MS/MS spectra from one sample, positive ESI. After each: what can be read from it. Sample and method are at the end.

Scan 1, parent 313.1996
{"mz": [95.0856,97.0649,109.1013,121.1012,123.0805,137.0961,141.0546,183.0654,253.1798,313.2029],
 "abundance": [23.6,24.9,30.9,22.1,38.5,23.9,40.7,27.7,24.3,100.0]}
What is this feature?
Small ions: 141.0546 C7H9O3+, 137.0961 C9H13O+, 109.1013 C8H13+, 97.0649 C6H9O+, 95.0856 C7H11+. Observed at 9.2 min.

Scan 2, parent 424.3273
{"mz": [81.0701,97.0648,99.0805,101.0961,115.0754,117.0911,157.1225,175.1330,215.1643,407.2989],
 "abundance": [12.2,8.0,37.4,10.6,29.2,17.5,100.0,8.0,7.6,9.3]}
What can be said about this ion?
Tentatively C=CCOCC(C)OCC(C)OCC(C)OCC(C)OCC(C)OCC(C)O (C21H42O7, [M+NH4]+). Likely class: Organooxygen compounds. Observed at 9.2 min.
Assigned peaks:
- 81.0701 C6H9+
- 97.0648 C6H9O+
- 99.0805 C6H11O+
- 101.0961 C6H13O+
- 115.0754 C6H11O2+
- 117.0911 C6H13O2+
- 157.1225 C9H17O2+
- 175.1330 C9H19O3+
- 215.1643 C12H23O3+
Structure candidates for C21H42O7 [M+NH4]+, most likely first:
- C=CCOCC(C)OCC(C)OCC(C)OCC(C)OCC(C)OCC(C)O (60%)
- something else (40%)

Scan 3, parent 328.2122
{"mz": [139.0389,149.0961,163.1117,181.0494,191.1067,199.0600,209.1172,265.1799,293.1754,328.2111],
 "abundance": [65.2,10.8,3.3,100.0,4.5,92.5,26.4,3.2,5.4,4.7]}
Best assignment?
C17H30NO5+; most likely C17H26O5 as [M+NH4]+. No structure assigned. Observed at 9.2 min.
Assigned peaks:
- 139.0389 C7H7O3+ (loss of C10H23NO2)
- 149.0961 C10H13O+ (loss of C7H17NO4)
- 199.0600 C9H11O5+ (loss of C8H19N)
- 209.1172 C12H17O3+ (loss of C5H13NO2)
- 293.1754 C17H25O4+ (loss of H2O + NH3)
- 328.2111 C17H30NO5+ (precursor)

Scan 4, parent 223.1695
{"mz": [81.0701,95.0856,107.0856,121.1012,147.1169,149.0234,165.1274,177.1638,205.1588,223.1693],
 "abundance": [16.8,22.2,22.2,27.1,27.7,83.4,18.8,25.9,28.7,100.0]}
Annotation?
Composition C14H23O2+; not identified further. Observed at 9.3 min.
Assigned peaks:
- 81.0701 C6H9+ (loss of C8H14O2)
- 95.0856 C7H11+ (loss of C7H12O2)
- 107.0856 C8H11+ (loss of C6H12O2)
- 147.1169 C11H15+ (loss of C3H8O2)
- 165.1274 C11H17O+ (loss of C3H6O)
- 177.1638 C13H21+ (loss of CH2O2)
- 205.1588 C14H21O+ (loss of H2O)
- 223.1693 C14H23O2+ (precursor)

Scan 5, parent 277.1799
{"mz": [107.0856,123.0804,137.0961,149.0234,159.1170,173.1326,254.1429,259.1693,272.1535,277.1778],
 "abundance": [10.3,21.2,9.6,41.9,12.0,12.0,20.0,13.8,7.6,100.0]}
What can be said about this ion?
Losses from the precursor: H2O to 259.1693. Small ions: 173.1326 C13H17+, 159.1170 C12H15+, 137.0961 C9H13O+, 107.0856 C8H11+. Observed at 9.4 min.

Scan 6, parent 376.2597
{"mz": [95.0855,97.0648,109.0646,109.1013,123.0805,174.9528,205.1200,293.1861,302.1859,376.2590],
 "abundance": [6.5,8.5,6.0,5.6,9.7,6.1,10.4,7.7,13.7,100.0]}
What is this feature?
C21H34N3O3+; most likely C21H33N3O3 as [M+H]+. No structure assigned. This scan alone may not settle the call. Observed at 9.5 min.
Assigned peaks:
- 95.0855 C7H11+
- 97.0648 C6H9O+
- 109.0646 C7H9O+
- 109.1013 C8H13+
- 205.1200 C11H15N3O+•
- 293.1861 C16H25N2O3+ (loss of C5H9N)
- 302.1859 C17H24N3O2+ (loss of C4H10O)
- 376.2590 C21H34N3O3+ (precursor)
Structure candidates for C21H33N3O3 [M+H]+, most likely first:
- CC(C)(C)C(=O)Nc1cc(NC(=O)C(C)(C)C)cc(NC(=O)C(C)(C)C)c1 (22%)
- something else (78%)

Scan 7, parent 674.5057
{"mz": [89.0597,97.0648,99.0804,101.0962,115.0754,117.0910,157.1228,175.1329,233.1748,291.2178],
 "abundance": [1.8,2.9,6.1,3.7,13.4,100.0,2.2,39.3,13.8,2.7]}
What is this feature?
[M+NH4]+ of C33H68O12, probably PPG (11), CC(O)COC(C)COC(C)COC(C)COC(C)COC(C)COC(C)COC(C)COC(C)COC(C)COC(C)CO. Likely class: Organooxygen compounds. Observed at 9.6 min.
Assigned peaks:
- 99.0804 C6H11O+
- 115.0754 C6H11O2+
- 117.0910 C6H13O2+
- 175.1329 C9H19O3+
- 233.1748 C12H25O4+
Structure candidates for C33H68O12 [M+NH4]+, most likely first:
- PPG (11), CC(O)COC(C)COC(C)COC(C)COC(C)COC(C)COC(C)COC(C)COC(C)COC(C)COC(C)CO (71%)
- something else (29%)

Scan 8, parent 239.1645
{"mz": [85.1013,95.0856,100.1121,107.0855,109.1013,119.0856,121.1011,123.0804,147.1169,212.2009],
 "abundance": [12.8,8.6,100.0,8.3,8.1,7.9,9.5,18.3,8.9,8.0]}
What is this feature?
C14H23O3+; most likely C14H22O3 as [M+H]+. No structure assigned. Some main peaks are unassigned, so the spectrum may be mixed. Observed at 9.6 min.

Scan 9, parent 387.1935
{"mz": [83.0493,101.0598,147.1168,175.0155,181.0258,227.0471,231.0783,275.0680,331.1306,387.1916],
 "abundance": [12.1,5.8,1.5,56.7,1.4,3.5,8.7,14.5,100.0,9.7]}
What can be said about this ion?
Tentative formulas, best first: C19H32O6P+ (97% of fragment height); C24H28NaO3+ (97% of fragment height). The first would be C19H31O6P as [M+H]+. Assuming C19H32O6P+: fragments: 331.1306 C15H24O6P+, 275.0680 C11H16O6P+, 231.0783 C10H16O4P+, 175.0155 C6H8O4P+, 101.0598 C5H9O2+, 83.0493 C5H7O+. Losses from the precursor: C4H8 to 331.1306. Observed at 9.6 min.

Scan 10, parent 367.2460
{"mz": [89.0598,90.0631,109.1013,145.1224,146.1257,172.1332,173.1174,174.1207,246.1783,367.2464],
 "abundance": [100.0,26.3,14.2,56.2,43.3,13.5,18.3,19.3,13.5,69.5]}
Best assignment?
Tentatively the lipid FA 18:1;O3 methyl ester (C19H36O5, [M+Na]+). This ion alone may not settle the call. Observed at 9.6 min.
Assigned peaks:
- 109.1013 C8H13+
- 145.1224 C8H17O2+
- 173.1174 C9H17O3+ (loss of C10H19NaO2)
- 367.2464 C19H36NaO5+ (precursor)

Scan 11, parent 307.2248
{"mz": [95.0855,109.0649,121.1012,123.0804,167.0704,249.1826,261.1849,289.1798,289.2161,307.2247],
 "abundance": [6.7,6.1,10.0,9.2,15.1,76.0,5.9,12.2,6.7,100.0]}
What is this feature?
Tentative composition C17H32NaO3+. This ion alone may not settle the call. Observed at 9.6 min.
Assigned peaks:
- 95.0855 C7H11+
- 109.0649 C7H9O+ (loss of C10H23NaO2)
- 249.1826 C14H26NaO2+ (loss of C3H6O)
- 307.2247 C17H32NaO3+ (precursor)

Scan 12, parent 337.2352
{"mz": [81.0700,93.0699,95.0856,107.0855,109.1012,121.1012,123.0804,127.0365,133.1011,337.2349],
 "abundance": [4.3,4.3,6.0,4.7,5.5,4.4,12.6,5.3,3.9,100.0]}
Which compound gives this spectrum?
C18H34NaO4+; most likely C18H34O4 as [M+Na]+. No structure assigned. This ion alone may not settle the call. Observed at 9.6 min.
Assigned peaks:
- 81.0700 C6H9+
- 93.0699 C7H9+
- 95.0856 C7H11+
- 107.0855 C8H11+
- 109.1012 C8H13+
- 127.0365 C4H8NaO3+
- 133.1011 C10H13+
- 337.2349 C18H34NaO4+ (precursor)

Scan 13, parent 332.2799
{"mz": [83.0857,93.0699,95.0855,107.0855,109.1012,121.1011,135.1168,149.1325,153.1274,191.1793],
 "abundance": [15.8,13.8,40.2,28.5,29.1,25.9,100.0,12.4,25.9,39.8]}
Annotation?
C18H38NO4+; most likely C18H34O4 as [M+NH4]+. No structure assigned. Observed at 9.7 min.
Assigned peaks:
- 83.0857 C6H11+
- 93.0699 C7H9+
- 95.0855 C7H11+
- 107.0855 C8H11+
- 109.1012 C8H13+
- 135.1168 C10H15+ (loss of C8H23NO4)
- 149.1325 C11H17+ (loss of C7H21NO4)
- 153.1274 C10H17O+ (loss of C8H21NO3)
Structure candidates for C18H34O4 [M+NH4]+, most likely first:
- CC(C)CC(C)(C#CC(C)(CC(C)C)OCCO)OCCO (29%)
- something else (71%)

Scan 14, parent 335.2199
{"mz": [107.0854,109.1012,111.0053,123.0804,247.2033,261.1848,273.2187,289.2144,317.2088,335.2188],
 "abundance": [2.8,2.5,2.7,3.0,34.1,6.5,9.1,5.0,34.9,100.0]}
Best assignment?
C18H32NaO4+; most likely C18H32O4 as [M+Na]+. No structure assigned. Observed at 9.7 min.
Assigned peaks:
- 107.0854 C8H11+
- 109.1012 C8H13+
- 111.0053 C3H4NaO3+
- 247.2033 C15H28NaO+ (loss of C3H4O3)
- 261.1848 C17H25O2+ (loss of CH7NaO2)
- 273.2187 C17H30NaO+ (loss of CH2O3)
- 289.2144 C17H30NaO2+ (loss of CH2O2)
- 317.2088 C18H30NaO3+ (loss of H2O)
- 335.2188 C18H32NaO4+ (precursor)

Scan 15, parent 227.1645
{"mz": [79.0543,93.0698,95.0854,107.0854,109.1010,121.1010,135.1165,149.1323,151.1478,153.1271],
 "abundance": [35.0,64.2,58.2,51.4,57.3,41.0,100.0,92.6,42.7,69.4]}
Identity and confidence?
Tentatively Methyl dihydrojasmonate, CCCCCC1C(=O)CCC1CC(=O)OC or a related isomer (C13H22O3, [M+H]+). Observed at 9.7 min.
Assigned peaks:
- 79.0543 C6H7+ (loss of C7H16O3)
- 93.0698 C7H9+ (loss of C6H14O3)
- 95.0854 C7H11+ (loss of C6H12O3)
- 107.0854 C8H11+ (loss of C5H12O3)
- 109.1010 C8H13+ (loss of C5H10O3)
- 135.1165 C10H15+ (loss of C3H8O3)
- 149.1323 C11H17+ (loss of C2H6O3)
- 151.1478 C11H19+ (loss of C2H4O3)
- 153.1271 C10H17O+ (loss of C3H6O2)
Structure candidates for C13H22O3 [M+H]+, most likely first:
- Methyl dihydrojasmonate, CCCCCC1C(=O)CCC1CC(=O)OC (44%)
- something else (56%)

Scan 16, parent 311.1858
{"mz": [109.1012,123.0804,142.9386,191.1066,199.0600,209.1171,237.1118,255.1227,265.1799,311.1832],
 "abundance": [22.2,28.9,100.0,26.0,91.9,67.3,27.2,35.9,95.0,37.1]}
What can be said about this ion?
C17H27O5+; most likely C17H26O5 as [M+H]+. No structure assigned. Observed at 9.8 min.
Assigned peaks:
- 109.1012 C8H13+
- 191.1066 C12H15O2+ (loss of C5H12O3)
- 199.0600 C9H11O5+ (loss of C8H16)
- 209.1171 C12H17O3+ (loss of C5H10O2)
- 237.1118 C13H17O4+ (loss of C4H10O)
- 255.1227 C13H19O5+ (loss of C4H8)
- 265.1799 C16H25O3+ (loss of CH2O2)
- 311.1832 C17H27O5+ (precursor)

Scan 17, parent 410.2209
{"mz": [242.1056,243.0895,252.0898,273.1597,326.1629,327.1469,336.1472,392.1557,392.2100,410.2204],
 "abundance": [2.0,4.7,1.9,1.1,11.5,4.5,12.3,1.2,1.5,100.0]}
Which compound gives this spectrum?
Tentative composition C21H33ClN3O3+. Observed at 9.8 min.
Assigned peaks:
- 242.1056 C11H17ClN3O+ (loss of C10H16O2)
- 243.0895 C11H16ClN2O2+ (loss of C10H17NO)
- 252.0898 C12H15ClN3O+ (loss of C9H18O2)
- 273.1597 C16H21N2O2+ (loss of C5H12ClNO)
- 326.1629 C16H25ClN3O2+ (loss of C5H8O)
- 327.1469 C16H24ClN2O3+ (loss of C5H9N)
- 336.1472 C17H23ClN3O2+ (loss of C4H10O)
- 392.2100 C21H31ClN3O2+ (loss of H2O)
- 410.2204 C21H33ClN3O3+ (precursor)

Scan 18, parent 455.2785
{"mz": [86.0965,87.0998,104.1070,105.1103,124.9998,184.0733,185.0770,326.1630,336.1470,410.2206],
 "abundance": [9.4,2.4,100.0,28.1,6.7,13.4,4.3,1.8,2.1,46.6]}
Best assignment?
Losses from the precursor: C2H7N to 410.2206. Small ions: 104.1070 C5H14NO+, 86.0965 C5H12N+. Observed at 9.8 min.

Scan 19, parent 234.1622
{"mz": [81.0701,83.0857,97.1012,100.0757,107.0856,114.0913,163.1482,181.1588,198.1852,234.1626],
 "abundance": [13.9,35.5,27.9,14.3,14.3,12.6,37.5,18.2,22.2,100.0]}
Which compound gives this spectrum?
Tentative composition C12H25ClNO+. Observed at 9.8 min.
Assigned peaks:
- 81.0701 C6H9+ (loss of C6H16ClNO)
- 83.0857 C6H11+ (loss of C6H14ClNO)
- 97.1012 C7H13+ (loss of C5H12ClNO)
- 100.0757 C5H10NO+ (loss of C7H15Cl)
- 107.0856 C8H11+ (loss of C4H14ClNO)
- 114.0913 C6H12NO+ (loss of C6H13Cl)
- 198.1852 C12H24NO+ (loss of HCl)
- 234.1626 C12H25ClNO+ (precursor)

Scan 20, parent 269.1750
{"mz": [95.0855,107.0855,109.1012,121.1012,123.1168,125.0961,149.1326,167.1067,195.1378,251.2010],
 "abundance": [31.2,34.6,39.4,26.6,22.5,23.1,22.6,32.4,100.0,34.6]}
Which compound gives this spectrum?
C15H25O4+; most likely C15H24O4 as [M+H]+. No structure assigned. Observed at 9.8 min.
Assigned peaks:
- 95.0855 C7H11+ (loss of C8H14O4)
- 107.0855 C8H11+ (loss of C7H14O4)
- 109.1012 C8H13+ (loss of C7H12O4)
- 123.1168 C9H15+ (loss of C6H10O4)
- 125.0961 C8H13O+ (loss of C7H12O3)
- 149.1326 C11H17+ (loss of C4H8O4)
- 167.1067 C10H15O2+ (loss of C5H10O2)
- 195.1378 C12H19O2+ (loss of C3H6O2)

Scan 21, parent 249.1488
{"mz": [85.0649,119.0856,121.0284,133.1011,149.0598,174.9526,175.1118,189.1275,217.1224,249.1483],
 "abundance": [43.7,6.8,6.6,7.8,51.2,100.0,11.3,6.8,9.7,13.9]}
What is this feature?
Composition C15H21O3+; not identified further. Observed at 9.9 min.
Assigned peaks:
- 85.0649 C5H9O+ (loss of C10H12O2)
- 119.0856 C9H11+ (loss of C6H10O3)
- 121.0284 C7H5O2+ (loss of C8H16O)
- 133.1011 C10H13+ (loss of C5H8O3)
- 149.0598 C9H9O2+ (loss of C6H12O)
- 175.1118 C12H15O+ (loss of C3H6O2)
- 189.1275 C13H17O+ (loss of C2H4O2)
- 217.1224 C14H17O2+ (loss of CH4O)
- 249.1483 C15H21O3+ (precursor)

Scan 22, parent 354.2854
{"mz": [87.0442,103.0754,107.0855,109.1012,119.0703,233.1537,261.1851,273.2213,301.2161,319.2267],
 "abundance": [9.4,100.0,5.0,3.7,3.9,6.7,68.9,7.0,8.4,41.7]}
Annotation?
Tentative composition C17H40NO6+. The call may need more than this one scan. Some main peaks are unassigned, so the spectrum may be mixed. Observed at 9.9 min.

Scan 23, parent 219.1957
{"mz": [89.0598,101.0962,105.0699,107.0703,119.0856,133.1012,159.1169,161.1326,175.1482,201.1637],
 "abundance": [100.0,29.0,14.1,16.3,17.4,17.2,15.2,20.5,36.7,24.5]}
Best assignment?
Tentatively 1-[2-(2-butoxyethoxy)ethoxy]butane, CCCCOCCOCCOCCCC or a related isomer (C12H26O3, [M+H]+). Likely class: Organooxygen compounds. Observed at 10.0 min.
Assigned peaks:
- 101.0962 C6H13O+ (loss of C6H14O2)
- 107.0703 C4H11O3+ (loss of C8H16)

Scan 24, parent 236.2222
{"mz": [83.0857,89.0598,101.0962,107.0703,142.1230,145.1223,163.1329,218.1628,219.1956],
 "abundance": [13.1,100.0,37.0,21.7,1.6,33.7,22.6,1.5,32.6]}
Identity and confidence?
[M+NH4]+ of C12H26O3, probably 1-[2-(2-butoxyethoxy)ethoxy]butane, CCCCOCCOCCOCCCC. Likely class: Organooxygen compounds. Observed at 10.0 min.
Assigned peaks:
- 83.0857 C6H11+ (loss of C6H19NO3)
- 101.0962 C6H13O+ (loss of C6H17NO2)
- 107.0703 C4H11O3+ (loss of C8H19N)
- 163.1329 C8H19O3+ (loss of C4H11N)
- 219.1956 C12H27O3+ (loss of NH3)
Structure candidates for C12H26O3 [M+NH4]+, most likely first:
- 1-[2-(2-butoxyethoxy)ethoxy]butane, CCCCOCCOCCOCCCC (80%)
- something else (20%)

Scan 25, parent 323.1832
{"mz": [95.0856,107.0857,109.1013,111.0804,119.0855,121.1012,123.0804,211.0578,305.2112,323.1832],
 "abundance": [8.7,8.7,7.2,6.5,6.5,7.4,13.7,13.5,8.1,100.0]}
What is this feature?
Tentative formulas, best first: C16H28NaO5+ (86% of fragment height). Small ions: 119.0855 C9H11+, 111.0804 C7H11O+, 109.1013 C8H13+, 107.0857 C8H11+, 95.0856 C7H11+. Observed at 10.0 min.

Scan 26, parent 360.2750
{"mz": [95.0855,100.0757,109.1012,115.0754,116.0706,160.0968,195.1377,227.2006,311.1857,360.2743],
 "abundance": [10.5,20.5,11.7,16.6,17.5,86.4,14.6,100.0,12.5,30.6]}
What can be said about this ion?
C19H38NO5+; most likely C19H37NO5 as [M+H]+. No structure assigned. Observed at 10.0 min.
Assigned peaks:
- 95.0855 C7H11+
- 100.0757 C5H10NO+
- 109.1012 C8H13+
- 115.0754 C6H11O2+
- 116.0706 C5H10NO2+
- 160.0968 C7H14NO3+
- 195.1377 C12H19O2+ (loss of C7H19NO3)
- 227.2006 C14H27O2+ (loss of C5H11NO3)
- 360.2743 C19H38NO5+ (precursor)

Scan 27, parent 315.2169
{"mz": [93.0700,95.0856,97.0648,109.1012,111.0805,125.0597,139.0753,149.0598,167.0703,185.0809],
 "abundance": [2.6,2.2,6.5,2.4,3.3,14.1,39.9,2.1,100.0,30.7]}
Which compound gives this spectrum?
C17H31O5+; most likely C17H30O5 as [M+H]+. No structure assigned. Observed at 10.1 min.
Assigned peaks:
- 97.0648 C6H9O+
- 125.0597 C7H9O2+ (loss of C10H22O3)
- 139.0753 C8H11O2+ (loss of C9H20O3)
- 167.0703 C9H11O3+ (loss of C8H20O2)
- 185.0809 C9H13O4+ (loss of C8H18O)

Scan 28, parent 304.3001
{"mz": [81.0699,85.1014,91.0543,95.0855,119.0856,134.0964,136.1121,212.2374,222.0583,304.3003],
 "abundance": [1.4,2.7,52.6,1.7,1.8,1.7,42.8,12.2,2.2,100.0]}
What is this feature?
C21H38N+; most likely C21H38N as [M]+. No structure assigned. Likely class: Benzene and substituted derivatives. Observed at 10.1 min.
Assigned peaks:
- 85.1014 C6H13+
- 91.0543 C7H7+
- 136.1121 C9H14N+ (loss of C12H24)
- 212.2374 C14H30N+ (loss of C7H8)
- 304.3003 C21H38N+ (precursor)
Structure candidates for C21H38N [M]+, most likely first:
- Benzododecinium, CCCCCCCCCCCC[N+](C)(C)Cc1ccccc1 (30%)
- benzyl-dodecan-2-yl-dimethylazanium, CCCCCCCCCCC(C)[N+](C)(C)Cc1ccccc1 (5%)
- something else (65%)

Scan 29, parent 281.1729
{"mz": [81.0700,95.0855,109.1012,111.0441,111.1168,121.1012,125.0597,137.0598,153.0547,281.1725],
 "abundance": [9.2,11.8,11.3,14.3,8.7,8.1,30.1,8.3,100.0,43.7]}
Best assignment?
Tentative composition C14H26NaO4+. This ion alone may not settle the call. Observed at 10.1 min.

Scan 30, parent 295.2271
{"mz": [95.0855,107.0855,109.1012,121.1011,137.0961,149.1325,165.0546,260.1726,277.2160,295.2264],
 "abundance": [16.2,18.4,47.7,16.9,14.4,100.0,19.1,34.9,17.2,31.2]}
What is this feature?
C18H31O3+; most likely C18H30O3 as [M+H]+. No structure assigned. Observed at 10.1 min.
Assigned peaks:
- 95.0855 C7H11+
- 107.0855 C8H11+ (loss of C10H20O3)
- 109.1012 C8H13+ (loss of C10H18O3)
- 137.0961 C9H13O+ (loss of C9H18O2)
- 149.1325 C11H17+ (loss of C7H14O3)
- 277.2160 C18H29O2+ (loss of H2O)
- 295.2264 C18H31O3+ (precursor)

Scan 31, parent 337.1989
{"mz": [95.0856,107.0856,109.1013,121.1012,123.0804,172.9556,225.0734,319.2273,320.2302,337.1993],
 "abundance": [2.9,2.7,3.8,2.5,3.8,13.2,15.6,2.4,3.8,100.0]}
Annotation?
C17H30NaO5+; most likely C17H30O5 as [M+Na]+. No structure assigned. This ion alone may not settle the call. Observed at 10.1 min.
Assigned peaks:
- 95.0856 C7H11+
- 107.0856 C8H11+
- 109.1013 C8H13+
- 225.0734 C9H14NaO5+ (loss of C8H16)
- 337.1993 C17H30NaO5+ (precursor)

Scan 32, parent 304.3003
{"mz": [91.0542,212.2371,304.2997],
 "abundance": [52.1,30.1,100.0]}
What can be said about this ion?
Benzododecinium, CCCCCCCCCCCC[N+](C)(C)Cc1ccccc1 or a close isomer (C21H38N, [M]+). Likely class: Benzene and substituted derivatives. Observed at 10.2 min.
Assigned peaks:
- 91.0542 C7H7+
- 212.2371 C14H30N+ (loss of C7H8)
- 304.2997 C21H38N+ (precursor)
Structure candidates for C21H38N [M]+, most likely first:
- Benzododecinium, CCCCCCCCCCCC[N+](C)(C)Cc1ccccc1 (97%)
- something else (3%)

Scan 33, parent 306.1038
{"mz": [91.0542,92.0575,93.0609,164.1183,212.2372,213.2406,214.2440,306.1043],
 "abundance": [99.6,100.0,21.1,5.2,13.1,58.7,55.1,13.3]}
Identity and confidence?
Tentative composition C11H21N3O3PS+. Observed at 10.2 min.

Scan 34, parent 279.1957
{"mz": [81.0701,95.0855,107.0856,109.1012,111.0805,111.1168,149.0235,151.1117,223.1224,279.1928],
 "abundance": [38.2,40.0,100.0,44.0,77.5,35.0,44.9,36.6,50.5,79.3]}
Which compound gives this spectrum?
Small ions: 151.1117 C10H15O+, 111.1168 C8H15+, 111.0805 C7H11O+, 109.1012 C8H13+, 107.0856 C8H11+, 95.0855 C7H11+, 81.0701 C6H9+. Observed at 10.2 min.

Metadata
Source given for the study: environmental samples
Instrument: Q Exactive
Preparation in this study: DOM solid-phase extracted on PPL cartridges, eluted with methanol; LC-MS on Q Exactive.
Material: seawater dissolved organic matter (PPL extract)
Setting: water depth 900 m
Extract: PPL solid-phase extraction, methanol
Title: DOM - Patagonia Fjord
